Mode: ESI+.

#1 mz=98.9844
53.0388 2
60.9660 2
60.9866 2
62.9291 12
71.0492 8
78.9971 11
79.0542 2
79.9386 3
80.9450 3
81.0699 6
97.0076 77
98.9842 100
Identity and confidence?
No formula scored well. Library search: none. The spectrum may be mixed. RT = 25 s Energy setting: 35.

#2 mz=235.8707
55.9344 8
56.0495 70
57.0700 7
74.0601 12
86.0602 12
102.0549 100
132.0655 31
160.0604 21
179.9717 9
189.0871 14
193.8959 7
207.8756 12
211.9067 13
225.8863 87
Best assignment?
Neutral losses: CO to 207.8756. No formula scored well. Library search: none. RT = 25 s Energy setting: 35.

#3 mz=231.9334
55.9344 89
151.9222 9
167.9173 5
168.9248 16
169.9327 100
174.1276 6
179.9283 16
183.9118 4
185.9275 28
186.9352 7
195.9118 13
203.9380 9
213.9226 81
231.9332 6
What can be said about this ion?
Likely inorganic or metal-containing ion. (p = 0.80). RT = 26 s Energy setting: 35.

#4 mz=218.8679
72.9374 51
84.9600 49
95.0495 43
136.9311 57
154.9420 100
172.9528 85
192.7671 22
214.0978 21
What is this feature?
Likely inorganic or metal-containing ion. (p = 0.80). RT = 26 s Energy setting: 35.

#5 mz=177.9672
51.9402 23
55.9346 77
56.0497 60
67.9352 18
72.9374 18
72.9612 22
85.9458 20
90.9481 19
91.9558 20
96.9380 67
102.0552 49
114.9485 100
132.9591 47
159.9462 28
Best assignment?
Likely inorganic or metal-containing ion. (p = 0.80) The spectrum may be mixed. RT = 23 s Energy setting: 35.

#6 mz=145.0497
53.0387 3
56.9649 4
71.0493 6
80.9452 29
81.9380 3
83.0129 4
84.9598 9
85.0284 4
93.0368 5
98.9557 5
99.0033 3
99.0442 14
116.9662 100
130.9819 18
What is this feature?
Best ion formula, uncertain: C6H9O4+. The call may need more than this one scan. Some main peaks are unassigned, so the spectrum may be mixed. The spectrum may be mixed. RT = 23 s Energy setting: 35.

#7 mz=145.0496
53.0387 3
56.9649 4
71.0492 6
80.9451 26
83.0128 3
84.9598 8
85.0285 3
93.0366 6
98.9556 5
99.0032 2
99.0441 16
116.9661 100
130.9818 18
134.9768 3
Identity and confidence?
Best ion formula, uncertain: C6H9O4+. The call may need more than this one scan. Some main peaks are unassigned, so the spectrum may be mixed. The spectrum may be mixed. RT = 26 s Energy setting: 35.

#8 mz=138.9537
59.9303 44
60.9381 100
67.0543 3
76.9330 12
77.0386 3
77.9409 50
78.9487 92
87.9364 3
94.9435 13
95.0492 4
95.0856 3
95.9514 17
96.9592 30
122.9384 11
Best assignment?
Likely inorganic or metal-containing ion. (p = 0.80). RT = 23 s Energy setting: 35.

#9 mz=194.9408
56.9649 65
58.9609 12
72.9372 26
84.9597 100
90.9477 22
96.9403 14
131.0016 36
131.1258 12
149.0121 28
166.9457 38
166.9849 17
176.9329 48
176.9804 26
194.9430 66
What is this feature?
Likely inorganic or metal-containing ion. (p = 0.80) The spectrum may be mixed. RT = 25 s Energy setting: 35.

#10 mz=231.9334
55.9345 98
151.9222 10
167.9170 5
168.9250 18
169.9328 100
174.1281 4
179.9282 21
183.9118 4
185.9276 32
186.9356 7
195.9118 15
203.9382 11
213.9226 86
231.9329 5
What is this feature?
Likely inorganic or metal-containing ion. (p = 0.80). RT = 23 s Energy setting: 35.

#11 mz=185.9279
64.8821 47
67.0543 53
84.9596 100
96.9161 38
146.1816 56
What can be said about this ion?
Likely inorganic or metal-containing ion. (p = 0.65). RT = 24 s Energy setting: 35.

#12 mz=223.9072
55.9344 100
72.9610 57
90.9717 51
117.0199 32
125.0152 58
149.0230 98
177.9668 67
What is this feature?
Likely inorganic or metal-containing ion. (p = 0.80). RT = 24 s Energy setting: 35.

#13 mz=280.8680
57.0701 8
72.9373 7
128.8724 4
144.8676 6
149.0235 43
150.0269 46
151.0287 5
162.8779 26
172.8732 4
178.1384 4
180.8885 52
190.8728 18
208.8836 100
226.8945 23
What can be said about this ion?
Likely inorganic or metal-containing ion. (p = 0.80). RT = 25 s Energy setting: 35.

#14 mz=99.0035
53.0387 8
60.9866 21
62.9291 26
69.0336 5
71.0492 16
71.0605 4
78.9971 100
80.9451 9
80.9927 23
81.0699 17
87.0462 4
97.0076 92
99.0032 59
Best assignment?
Neutral losses: HF to 78.9971. No formula scored well. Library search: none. The spectrum may be mixed. RT = 23 s Energy setting: 35.

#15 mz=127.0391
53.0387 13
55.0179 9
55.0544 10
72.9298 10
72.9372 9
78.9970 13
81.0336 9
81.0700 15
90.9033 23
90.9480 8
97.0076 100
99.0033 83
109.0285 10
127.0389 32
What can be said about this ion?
Best ion formula, uncertain: C6H7O3+. Some main peaks are unassigned, so the spectrum may be mixed. The spectrum may be mixed. RT = 24 s Energy setting: 35.

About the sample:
Mass spectrometer: Thermo Orbitrap ID-X tribrid
Sample metadata: run type: pooled QC; chromatography: Reversed phase; Thermo Accucore C18 (100 2.1mm, 2.6um); material: Blood (plasma)
Study: Metabolomics of COVID patients
